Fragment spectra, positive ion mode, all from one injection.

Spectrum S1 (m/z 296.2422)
{85.100, 151};
{89.059, 216} (C4H9O2+);
{129.126, 65};
{133.084, 163};
{173.151, 81};
{177.110, 59};
{195.121, 168} (C8H19O5+);
{279.214, 999} (C14H31O5+ (loss of NH3));
{280.221, 185}
ID: Tentative composition C14H34NO5+. Another ion of the same compound would help confirm this. Confidence 0.56. RT 4.3 min.

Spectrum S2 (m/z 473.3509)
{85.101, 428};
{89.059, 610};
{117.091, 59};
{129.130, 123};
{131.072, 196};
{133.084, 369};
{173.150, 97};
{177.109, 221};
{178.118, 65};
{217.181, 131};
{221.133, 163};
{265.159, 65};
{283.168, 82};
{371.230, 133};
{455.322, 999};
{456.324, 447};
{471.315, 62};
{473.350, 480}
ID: Small ions: 89.059 C4H9O2+, 85.101 C6H13+. Commonly read as 89.059 (polyethylene glycol unit), though other structures fit. RT 4.5 min.

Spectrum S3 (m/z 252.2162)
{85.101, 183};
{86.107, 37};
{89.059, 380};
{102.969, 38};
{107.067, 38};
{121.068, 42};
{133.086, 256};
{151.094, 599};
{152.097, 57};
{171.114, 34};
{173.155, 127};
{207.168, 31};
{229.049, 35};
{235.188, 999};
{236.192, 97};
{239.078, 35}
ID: Mass differences fit NH3 to 235.188. RT 4.2 min.

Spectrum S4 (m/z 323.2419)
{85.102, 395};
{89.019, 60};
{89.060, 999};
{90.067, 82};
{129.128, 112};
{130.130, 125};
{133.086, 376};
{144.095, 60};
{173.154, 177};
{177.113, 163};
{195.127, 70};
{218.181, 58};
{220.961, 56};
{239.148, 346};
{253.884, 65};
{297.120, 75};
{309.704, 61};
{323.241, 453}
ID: Small ions: 173.154 C10H21O2+, 89.060 C4H9O2+. Commonly read as 89.060 (polyethylene glycol unit), though other structures fit. RT 4.3 min.

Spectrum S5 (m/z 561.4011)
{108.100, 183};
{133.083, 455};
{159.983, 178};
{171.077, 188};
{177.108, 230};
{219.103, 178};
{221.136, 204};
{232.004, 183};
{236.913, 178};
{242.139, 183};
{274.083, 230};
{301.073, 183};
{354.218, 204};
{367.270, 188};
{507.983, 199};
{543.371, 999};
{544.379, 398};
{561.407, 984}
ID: Unknown. RT 4.5 min.

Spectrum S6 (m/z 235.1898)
{85.101, 229} (C6H13+);
{86.104, 96};
{89.059, 999} (C4H9O2+);
{90.063, 47};
{107.068, 91};
{133.086, 374} (C6H13O3+);
{139.992, 42};
{148.978, 47};
{151.095, 778} (C6H15O4+ (loss of C6H12));
{152.099, 53};
{172.953, 45};
{175.029, 68};
{179.085, 42};
{186.033, 59};
{212.008, 42};
{212.129, 40};
{219.081, 66};
{235.186, 249}
ID: Tentative composition C12H27O4+. This spectrum alone may not be enough to confirm it. Confidence 0.79. RT 4.2 min.
Possible structures for C12H26O4 [M+H]+ (probability): 2-[2-(2-hexoxyethoxy)ethoxy]ethanol, CCCCCCOCCOCCOCCO, p=0.39 | 2-[2-[2-(4-methylpentoxy)ethoxy]ethoxy]ethanol, CC(C)CCCOCCOCCOCCO, p=0.08 | none of these, p=0.53

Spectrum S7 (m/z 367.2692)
{85.100, 641};
{89.059, 889} (C4H9O2+);
{90.063, 82};
{123.118, 112};
{129.128, 266} (C8H17O+);
{133.085, 761} (C6H13O3+);
{173.151, 307};
{174.149, 89};
{177.112, 240} (C8H17O4+);
{179.114, 95};
{199.137, 102};
{217.179, 171} (C12H25O3+);
{265.170, 82};
{283.171, 355};
{297.250, 110};
{307.152, 176};
{355.213, 102};
{367.268, 999} (precursor)
ID: Likely formula C18H38O7 ([M+H]+, ion C18H39O7+). Likely class: Organooxygen compounds. Confidence 0.81. RT 4.4 min.
Possible structures for C18H38O7 [M+H]+ (probability): OCCCCCCCCOCCOCCOCCOCCOCCO, p=0.04 | CCC(C)CCOCCOCCOCCOCCOCCOCCO, p=0.04 | CCC(CC)COCCOCCOCCOCCOCCOCCO, p=0.03 | none of these, p=0.89

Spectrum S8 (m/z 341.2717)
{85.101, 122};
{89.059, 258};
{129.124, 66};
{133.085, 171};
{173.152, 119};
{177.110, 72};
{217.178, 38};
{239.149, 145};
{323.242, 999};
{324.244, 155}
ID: Small ions: 89.059 C4H9O2+, 85.101 C6H13+. Commonly read as 89.059 (polyethylene glycol unit), though other structures fit. RT 4.3 min.

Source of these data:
Species: Homo sapiens
Instrument: maXis impact HD
Material: stool (fecal swab)
Method: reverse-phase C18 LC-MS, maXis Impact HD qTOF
Extract: 90% ethanol-water
Study: American Gut Phase 1 - Metabolomics
